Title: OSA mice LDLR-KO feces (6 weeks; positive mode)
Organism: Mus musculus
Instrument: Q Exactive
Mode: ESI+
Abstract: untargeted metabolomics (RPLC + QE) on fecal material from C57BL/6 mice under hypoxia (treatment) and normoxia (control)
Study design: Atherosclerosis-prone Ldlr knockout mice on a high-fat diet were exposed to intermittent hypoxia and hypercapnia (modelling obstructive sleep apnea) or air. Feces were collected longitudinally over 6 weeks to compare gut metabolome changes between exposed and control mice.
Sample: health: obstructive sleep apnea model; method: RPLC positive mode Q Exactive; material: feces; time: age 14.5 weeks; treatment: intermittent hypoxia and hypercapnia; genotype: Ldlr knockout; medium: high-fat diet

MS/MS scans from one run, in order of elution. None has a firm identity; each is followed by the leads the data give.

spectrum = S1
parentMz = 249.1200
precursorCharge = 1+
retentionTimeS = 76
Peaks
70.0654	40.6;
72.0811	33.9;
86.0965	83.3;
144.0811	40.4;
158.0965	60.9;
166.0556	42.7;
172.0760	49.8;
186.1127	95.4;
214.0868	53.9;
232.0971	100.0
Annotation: By mass alone: 86.0965 C5H12N+, 72.0811 C4H10N+, 70.0654 C4H8N+. Possible markers: 86.0965 (leucine or isoleucine immonium), 70.0654 (proline immonium). No confident formula. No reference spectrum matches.

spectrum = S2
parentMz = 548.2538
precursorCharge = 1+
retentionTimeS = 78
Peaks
84.0446	28.6 (C4H6NO+);
86.0965	67.2 (C5H12N+);
102.0550	100.0 (C4H8NO2+);
132.1023	50.9 (C6H14NO2+);
155.0816	52.5 (C7H11N2O2+);
173.0923	48.6 (C7H13N2O3+);
183.0767	48.0 (C8H11N2O3+);
201.0874	31.1 (C8H13N2O4+);
217.0816	28.9 (C8H13N2O5+);
219.1343	37.9 (C9H19N2O4+)
Annotation: Likely formula C22H37N5O11 ([M+H]+, ion C22H38N5O11+).

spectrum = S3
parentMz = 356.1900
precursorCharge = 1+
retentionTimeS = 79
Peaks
70.0654	52.5 (C4H8N+);
86.0965	47.4 (C5H12N+);
110.0714	100.0 (C5H8N3+);
132.1021	30.1 (C6H14NO2+);
181.0974	25.4 (C9H13N2O2+);
187.1080	21.0 (C8H15N2O3+);
209.0922	19.8 (C10H13N2O3+);
223.1555	29.1;
251.1501	33.1 (C12H19N4O2+);
356.1924	15.0 (C15H26N5O5+ precursor)
Annotation: [M+H]+ of C15H25N5O5; a weak lead is CCC(C)C(NC(=O)C(N)Cc1cnc[nH]1)C(=O)NC(CO)C(=O)O or something close to it. Likely class: Polypeptides.

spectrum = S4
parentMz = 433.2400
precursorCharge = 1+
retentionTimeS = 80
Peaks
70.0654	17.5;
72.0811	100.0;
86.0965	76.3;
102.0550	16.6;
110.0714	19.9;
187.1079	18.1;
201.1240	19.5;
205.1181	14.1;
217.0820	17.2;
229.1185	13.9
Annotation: By mass alone: 102.0550 C4H8NO2+, 86.0965 C5H12N+, 72.0811 C4H10N+, 70.0654 C4H8N+. Possible markers: 86.0965 (leucine or isoleucine immonium), 70.0654 (proline immonium). No confident formula. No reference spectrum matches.

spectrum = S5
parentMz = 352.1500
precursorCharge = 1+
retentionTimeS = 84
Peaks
70.0655	19.9 (C4H8N+);
72.0811	14.3 (C4H10N+);
86.0966	15.8 (C5H12N+);
102.0551	17.6 (C4H8NO2+);
120.0810	100.0 (C8H10N+);
136.0760	15.9 (C8H10NO+);
141.0662	41.5 (C6H9N2O2+);
159.0766	39.7 (C6H11N2O3+);
166.0864	34.9 (C9H12NO2+);
187.0717	27.3 (C7H11N2O4+)
Annotation: [M+H]+ of C16H21N3O6; a weak lead is Ala-Asp-Phe, CC(N)C(=O)NC(CC(=O)O)C(=O)NC(Cc1ccccc1)C(=O)O or something close to it.
Ranked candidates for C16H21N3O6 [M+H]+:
- 0.63 Ala-Asp-Phe, CC(N)C(=O)NC(CC(=O)O)C(=O)NC(Cc1ccccc1)C(=O)O
- 0.37 none of these

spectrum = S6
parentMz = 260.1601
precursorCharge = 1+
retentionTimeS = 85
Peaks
84.0445	25.7 (C4H6NO+);
84.0809	38.5 (C5H10N+);
86.0965	100.0 (C5H12N+);
129.1024	33.3 (C6H13N2O+);
130.0865	24.0 (C6H12NO2+);
132.1022	43.4 (C6H14NO2+);
137.0461	34.5;
147.1129	34.4 (C6H15N2O2+);
159.0786	38.3;
245.0919	25.4
Annotation: Best ion formula, uncertain: C11H22N3O4+.

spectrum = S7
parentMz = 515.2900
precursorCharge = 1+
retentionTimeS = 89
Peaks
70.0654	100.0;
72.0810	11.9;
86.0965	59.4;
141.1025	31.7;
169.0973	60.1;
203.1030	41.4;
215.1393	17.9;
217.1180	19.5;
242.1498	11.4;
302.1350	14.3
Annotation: By mass alone: 86.0965 C5H12N+, 72.0810 C4H10N+, 70.0654 C4H8N+. Possible markers: 86.0965 (leucine or isoleucine immonium), 70.0654 (proline immonium). No confident formula. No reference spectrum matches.

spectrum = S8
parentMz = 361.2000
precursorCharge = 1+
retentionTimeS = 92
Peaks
70.0655	27.6 (C4H8N+);
72.0811	29.8 (C4H10N+);
84.0809	34.3 (C5H10N+);
86.0965	100.0 (C5H12N+);
116.0707	31.6 (C5H10NO2+);
150.0914	27.8 (C9H12NO+);
200.1284	85.2 (C10H18NO3+);
307.1644	63.0 (C16H23N2O4+ (loss of 3 H2O));
309.1803	72.5;
325.1757	40.2 (C16H25N2O5+ (loss of 2 H2O))
Annotation: Likely formula C16H28N2O7 ([M+H]+, ion C16H29N2O7+).

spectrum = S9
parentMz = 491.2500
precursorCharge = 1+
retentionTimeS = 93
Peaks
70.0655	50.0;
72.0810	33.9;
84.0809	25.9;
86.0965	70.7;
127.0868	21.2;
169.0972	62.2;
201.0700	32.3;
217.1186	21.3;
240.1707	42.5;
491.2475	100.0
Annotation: By mass alone: 86.0965 C5H12N+, 84.0809 C5H10N+, 72.0810 C4H10N+, 70.0655 C4H8N+. Possible markers: 86.0965 (leucine or isoleucine immonium), 84.0809 (lysine or pipecolate immonium), 70.0655 (proline immonium). No confident formula. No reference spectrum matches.

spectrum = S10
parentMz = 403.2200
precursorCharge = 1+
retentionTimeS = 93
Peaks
70.0654	50.5 (C4H8N+);
72.0810	80.6 (C4H10N+);
86.0965	100.0 (C5H12N+);
102.0549	14.7 (C4H8NO2+);
116.0706	13.8 (C5H10NO2+);
129.1024	16.6 (C6H13N2O+);
173.0922	15.9 (C7H13N2O3+);
201.0875	14.9 (C8H13N2O4+);
219.1341	14.6 (C9H19N2O4+);
229.1546	27.8 (C11H21N2O3+)
Annotation: Likely formula C17H30N4O7 ([M+H]+, ion C17H31N4O7+).

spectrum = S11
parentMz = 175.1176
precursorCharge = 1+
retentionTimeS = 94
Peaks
60.0560	48.6;
70.0654	100.0 (C4H8N+);
72.0811	20.1 (C4H10N+);
75.0265	57.5;
84.0809	32.9 (C5H10N+ (loss of CH5N3O2));
110.0714	21.2 (C5H8N3+ (loss of CH7NO2));
113.0710	30.0 (C5H9N2O+ (loss of CH6N2O));
116.0707	53.0 (C5H10NO2+ (loss of CH5N3));
120.0823	44.8;
159.0764	56.1
Annotation: [M+H]+ of C6H14N4O2; best candidate, uncertain: Arginine, NC(N)=NCCCC(N)C(=O)O.
Ranked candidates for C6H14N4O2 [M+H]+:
- 0.57 Arginine, NC(N)=NCCCC(N)C(=O)O
- 0.43 none of these

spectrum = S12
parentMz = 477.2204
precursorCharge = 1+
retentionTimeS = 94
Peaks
70.0654	60.2 (C4H8N+);
72.0810	26.1 (C4H10N+);
84.0445	36.5 (C4H6NO+);
86.0965	100.0 (C5H12N+);
102.0548	30.1 (C4H8NO2+);
132.1036	27.9;
189.0873	47.5 (C7H13N2O4+);
197.1287	35.9 (C10H17N2O2+);
217.0820	58.5 (C8H13N2O5+);
243.1338	52.6 (C11H19N2O4+)
Annotation: Best ion formula, uncertain: C19H33N4O10+. A better scan would help confirm this.

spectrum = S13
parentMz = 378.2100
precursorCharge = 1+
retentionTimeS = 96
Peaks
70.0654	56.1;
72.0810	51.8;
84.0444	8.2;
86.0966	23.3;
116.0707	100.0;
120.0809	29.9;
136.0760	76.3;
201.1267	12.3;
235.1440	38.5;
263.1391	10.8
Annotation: By mass alone: 120.0809 C8H10N+, 116.0707 C5H10NO2+, 86.0966 C5H12N+, 84.0444 C4H6NO+, 72.0810 C4H10N+, 70.0654 C4H8N+. Possible markers: 120.0809 (phenylalanine immonium), 86.0966 (leucine or isoleucine immonium), 70.0654 (proline immonium). No confident formula. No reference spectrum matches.

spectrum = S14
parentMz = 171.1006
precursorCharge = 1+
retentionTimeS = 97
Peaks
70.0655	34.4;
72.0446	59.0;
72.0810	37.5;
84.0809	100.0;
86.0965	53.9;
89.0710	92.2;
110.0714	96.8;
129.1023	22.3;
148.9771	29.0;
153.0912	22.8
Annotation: Neutral losses: H2O to 153.0912. No confident formula. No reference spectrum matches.

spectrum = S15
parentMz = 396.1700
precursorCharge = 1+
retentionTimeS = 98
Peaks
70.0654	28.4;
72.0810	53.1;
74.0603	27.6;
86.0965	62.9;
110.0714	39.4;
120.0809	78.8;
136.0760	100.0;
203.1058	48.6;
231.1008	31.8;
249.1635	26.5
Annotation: By mass alone: 120.0809 C8H10N+, 86.0965 C5H12N+, 74.0603 C3H8NO+, 72.0810 C4H10N+, 70.0654 C4H8N+. Possible markers: 120.0809 (phenylalanine immonium), 86.0965 (leucine or isoleucine immonium), 70.0654 (proline immonium). No confident formula. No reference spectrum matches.

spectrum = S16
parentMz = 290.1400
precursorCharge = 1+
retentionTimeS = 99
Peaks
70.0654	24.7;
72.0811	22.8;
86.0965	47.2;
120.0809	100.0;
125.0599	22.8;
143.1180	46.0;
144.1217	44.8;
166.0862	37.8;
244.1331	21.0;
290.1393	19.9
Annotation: Neutral losses: CH2O2 to 244.1331. By mass alone: 120.0809 C8H10N+, 86.0965 C5H12N+, 72.0811 C4H10N+, 70.0654 C4H8N+. Possible markers: 120.0809 (phenylalanine immonium), 86.0965 (leucine or isoleucine immonium), 70.0654 (proline immonium). No confident formula. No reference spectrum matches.

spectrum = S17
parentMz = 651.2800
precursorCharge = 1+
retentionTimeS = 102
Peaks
60.0447	33.2 (C2H6NO+);
70.0654	44.8 (C4H8N+);
84.0444	44.8 (C4H6NO+);
86.0965	69.0 (C5H12N+);
102.0550	100.0 (C4H8NO2+);
120.0806	31.8 (C8H10N+);
129.0661	35.1 (C5H9N2O2+);
132.1022	40.3 (C6H14NO2+);
157.0607	48.3 (C6H9N2O3+);
217.0815	33.3
Annotation: Likely formula C25H42N6O14 ([M+H]+, ion C25H43N6O14+).

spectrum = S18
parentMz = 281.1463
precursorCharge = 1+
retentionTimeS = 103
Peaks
70.0654	70.1 (C4H8N+);
72.0810	59.9 (C4H10N+);
84.0445	26.9 (C4H6NO+);
84.0808	59.1 (C5H10N+);
86.0964	74.1 (C5H12N+);
110.0714	55.2;
120.0809	100.0 (C8H10N+);
129.1025	27.2 (C6H13N2O+);
136.0759	48.0 (C8H10NO+);
281.1493	47.6 (C14H21N2O4+ precursor)
Annotation: Likely formula C14H20N2O4 ([M+H]+, ion C14H21N2O4+). Likely class: Carboxylic acids and derivatives.

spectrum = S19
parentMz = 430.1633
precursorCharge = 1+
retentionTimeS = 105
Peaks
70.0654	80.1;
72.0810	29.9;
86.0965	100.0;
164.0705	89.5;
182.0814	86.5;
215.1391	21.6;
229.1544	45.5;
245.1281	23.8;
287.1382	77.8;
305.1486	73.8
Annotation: By mass alone: 86.0965 C5H12N+, 72.0810 C4H10N+, 70.0654 C4H8N+. Possible markers: 86.0965 (leucine or isoleucine immonium), 70.0654 (proline immonium). Formula candidates: C18H28N3O7S+, score 0.09. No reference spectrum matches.

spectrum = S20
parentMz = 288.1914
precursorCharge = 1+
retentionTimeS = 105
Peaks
70.0654	11.5 (C4H8N+);
72.0810	38.6 (C4H10N+);
86.0964	100.0 (C5H12N+);
118.0863	11.4 (C5H12NO2+);
120.0808	22.4 (C8H10N+);
129.1023	85.1 (C6H13N2O+);
132.1020	16.5 (C6H14NO2+);
143.1180	80.7 (C7H15N2O+);
157.0971	18.8 (C7H13N2O2+);
171.1128	23.0 (C8H15N2O2+)
Annotation: Likely formula C13H25N3O4 ([M+H]+, ion C13H26N3O4+). A better scan would help confirm this.

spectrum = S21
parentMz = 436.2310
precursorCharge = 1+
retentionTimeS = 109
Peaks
70.0654	27.6 (C4H8N+);
72.0810	19.7 (C4H10N+);
84.0445	40.8 (C4H6NO+);
86.0965	96.4 (C5H12N+);
120.0808	27.2 (C8H10N+);
126.0551	100.0 (C6H8NO2+);
136.0759	23.1 (C8H10NO+);
204.0868	9.1 (C8H14NO5+);
215.1391	10.8 (C10H19N2O3+);
233.1493	47.5 (C10H21N2O4+)
Annotation: Best ion formula, uncertain: C18H34N3O9+.

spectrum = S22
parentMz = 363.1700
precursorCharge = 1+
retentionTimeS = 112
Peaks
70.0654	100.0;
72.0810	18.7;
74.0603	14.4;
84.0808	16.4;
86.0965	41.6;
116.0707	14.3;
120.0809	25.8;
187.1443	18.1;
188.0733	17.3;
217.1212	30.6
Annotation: By mass alone: 120.0809 C8H10N+, 116.0707 C5H10NO2+, 86.0965 C5H12N+, 84.0808 C5H10N+, 74.0603 C3H8NO+, 72.0810 C4H10N+, 70.0654 C4H8N+. Possible markers: 120.0809 (phenylalanine immonium), 86.0965 (leucine or isoleucine immonium), 84.0808 (lysine or pipecolate immonium). No confident formula. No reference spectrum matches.

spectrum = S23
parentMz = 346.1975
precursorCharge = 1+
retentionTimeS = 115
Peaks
70.0654	11.7 (C4H8N+);
72.0810	67.8 (C4H10N+);
86.0964	100.0 (C5H12N+);
132.1021	11.3 (C6H14NO2+);
183.1130	14.8 (C9H15N2O2+);
186.1239	13.3 (C8H16N3O2+);
187.1079	31.0 (C8H15N2O3+);
201.1236	75.6 (C9H17N2O3+);
215.1026	16.4 (C9H15N2O4+);
229.1180	22.6 (C10H17N2O4+)
Annotation: [M+H]+ of C15H27N3O6; a weak lead is Asp-Leu-Val, CC(C)CC(NC(=O)C(N)CC(=O)O)C(=O)NC(C(=O)O)C(C)C or something close to it.
Ranked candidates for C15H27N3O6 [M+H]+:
- 0.08 Asp-Leu-Val, CC(C)CC(NC(=O)C(N)CC(=O)O)C(=O)NC(C(=O)O)C(C)C
- 0.07 Asp-Ile-Val, CCC(C)C(NC(=O)C(N)CC(=O)O)C(=O)NC(C(=O)O)C(C)C
- 0.85 none of these

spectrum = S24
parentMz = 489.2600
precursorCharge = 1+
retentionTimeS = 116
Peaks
70.0654	14.9 (C4H8N+);
72.0810	22.7 (C4H10N+);
84.0444	13.7 (C4H6NO+);
86.0965	100.0 (C5H12N+);
102.0550	9.4 (C4H8NO2+);
231.0973	10.9 (C9H15N2O5+);
231.1701	11.7 (C11H23N2O3+);
241.0815	8.8 (C10H13N2O5+);
243.1334	8.5 (C11H19N2O4+);
259.0919	15.5 (C10H15N2O6+)
Annotation: Likely formula C21H36N4O9 ([M+H]+, ion C21H37N4O9+). A better scan would help confirm this.

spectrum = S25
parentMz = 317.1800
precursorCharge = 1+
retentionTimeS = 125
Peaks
70.0654	18.3 (C4H8N+);
72.0810	30.9 (C4H10N+);
84.0808	17.6 (C5H10N+);
85.0397	100.0 (C3H5N2O+);
86.0964	44.1 (C5H12N+);
120.0808	12.5 (C8H10N+);
125.0963	22.8 (C8H13O+);
159.1151	12.3;
173.1190	11.5;
173.1311	10.2
Annotation: Best ion formula, uncertain: C13H25N4O5+.

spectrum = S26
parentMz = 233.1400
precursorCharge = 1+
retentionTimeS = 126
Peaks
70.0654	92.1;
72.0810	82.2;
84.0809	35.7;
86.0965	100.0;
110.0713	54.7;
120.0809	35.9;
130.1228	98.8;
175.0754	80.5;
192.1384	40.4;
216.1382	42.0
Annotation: Formula candidates: C12H17N4O+, score 0.63. If C12H17N4O+: fragment formulas: 120.0809 C8H10N+, 110.0713 C5H8N3+, 86.0965 C5H12N+, 84.0809 C5H10N+, 72.0810 C4H10N+, 70.0654 C4H8N+. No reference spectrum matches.

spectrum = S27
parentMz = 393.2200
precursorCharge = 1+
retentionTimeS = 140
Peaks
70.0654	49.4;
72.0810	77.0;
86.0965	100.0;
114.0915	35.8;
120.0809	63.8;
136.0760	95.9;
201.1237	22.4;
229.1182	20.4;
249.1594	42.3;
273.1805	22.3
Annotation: By mass alone: 120.0809 C8H10N+, 86.0965 C5H12N+, 72.0810 C4H10N+, 70.0654 C4H8N+. Possible markers: 120.0809 (phenylalanine immonium), 86.0965 (leucine or isoleucine immonium), 70.0654 (proline immonium). No confident formula. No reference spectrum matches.

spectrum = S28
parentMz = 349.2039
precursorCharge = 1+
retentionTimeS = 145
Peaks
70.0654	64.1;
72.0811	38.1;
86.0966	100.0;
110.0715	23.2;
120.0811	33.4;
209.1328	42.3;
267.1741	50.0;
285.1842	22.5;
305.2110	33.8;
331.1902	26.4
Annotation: By mass alone: 120.0811 C8H10N+, 86.0966 C5H12N+, 72.0811 C4H10N+, 70.0654 C4H8N+. Possible markers: 120.0811 (phenylalanine immonium), 86.0966 (leucine or isoleucine immonium), 70.0654 (proline immonium). No confident formula. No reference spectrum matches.

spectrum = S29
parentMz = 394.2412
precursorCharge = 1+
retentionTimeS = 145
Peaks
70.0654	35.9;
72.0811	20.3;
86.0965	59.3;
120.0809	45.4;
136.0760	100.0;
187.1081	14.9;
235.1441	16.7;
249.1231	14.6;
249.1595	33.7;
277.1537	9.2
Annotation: By mass alone: 120.0809 C8H10N+, 86.0965 C5H12N+, 72.0811 C4H10N+, 70.0654 C4H8N+. Possible markers: 120.0809 (phenylalanine immonium), 86.0965 (leucine or isoleucine immonium), 70.0654 (proline immonium). No confident formula. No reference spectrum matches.

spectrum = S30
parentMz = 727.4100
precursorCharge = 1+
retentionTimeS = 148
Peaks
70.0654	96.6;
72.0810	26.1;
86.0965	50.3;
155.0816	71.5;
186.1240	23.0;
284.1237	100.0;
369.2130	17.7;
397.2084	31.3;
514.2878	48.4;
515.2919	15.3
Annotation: By mass alone: 86.0965 C5H12N+, 72.0810 C4H10N+, 70.0654 C4H8N+. Possible markers: 86.0965 (leucine or isoleucine immonium), 70.0654 (proline immonium). No confident formula. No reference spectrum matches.

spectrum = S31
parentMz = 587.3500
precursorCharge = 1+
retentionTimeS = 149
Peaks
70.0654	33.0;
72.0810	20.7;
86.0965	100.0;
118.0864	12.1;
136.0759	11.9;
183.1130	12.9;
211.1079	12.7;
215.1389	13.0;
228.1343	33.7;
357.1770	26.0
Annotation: By mass alone: 118.0864 C5H12NO2+, 86.0965 C5H12N+, 72.0810 C4H10N+, 70.0654 C4H8N+. Possible markers: 86.0965 (leucine or isoleucine immonium), 70.0654 (proline immonium). No confident formula. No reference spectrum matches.

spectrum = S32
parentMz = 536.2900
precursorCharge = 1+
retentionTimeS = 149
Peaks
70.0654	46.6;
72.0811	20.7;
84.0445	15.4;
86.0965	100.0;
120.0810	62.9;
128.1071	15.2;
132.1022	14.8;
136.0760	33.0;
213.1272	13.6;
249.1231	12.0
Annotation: By mass alone: 120.0810 C8H10N+, 86.0965 C5H12N+, 84.0445 C4H6NO+, 72.0811 C4H10N+, 70.0654 C4H8N+. Possible markers: 120.0810 (phenylalanine immonium), 86.0965 (leucine or isoleucine immonium), 84.0445 (glutamate or glutamine fragment). No confident formula. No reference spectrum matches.

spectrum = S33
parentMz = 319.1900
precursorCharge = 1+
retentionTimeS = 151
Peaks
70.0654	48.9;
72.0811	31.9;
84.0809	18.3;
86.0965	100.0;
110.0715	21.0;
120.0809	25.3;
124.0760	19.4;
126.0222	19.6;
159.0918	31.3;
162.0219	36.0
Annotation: By mass alone: 120.0809 C8H10N+, 86.0965 C5H12N+, 84.0809 C5H10N+, 72.0811 C4H10N+, 70.0654 C4H8N+. Possible markers: 120.0809 (phenylalanine immonium), 86.0965 (leucine or isoleucine immonium), 84.0809 (lysine or pipecolate immonium). No confident formula. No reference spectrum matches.

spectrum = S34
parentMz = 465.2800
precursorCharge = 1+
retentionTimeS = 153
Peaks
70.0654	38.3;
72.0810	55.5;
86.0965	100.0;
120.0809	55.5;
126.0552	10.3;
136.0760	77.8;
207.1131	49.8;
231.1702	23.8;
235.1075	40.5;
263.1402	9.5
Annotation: By mass alone: 120.0809 C8H10N+, 86.0965 C5H12N+, 72.0810 C4H10N+, 70.0654 C4H8N+. Possible markers: 120.0809 (phenylalanine immonium), 86.0965 (leucine or isoleucine immonium), 70.0654 (proline immonium). Formula candidates: C21H41N2O9+, score 0.14. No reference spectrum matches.
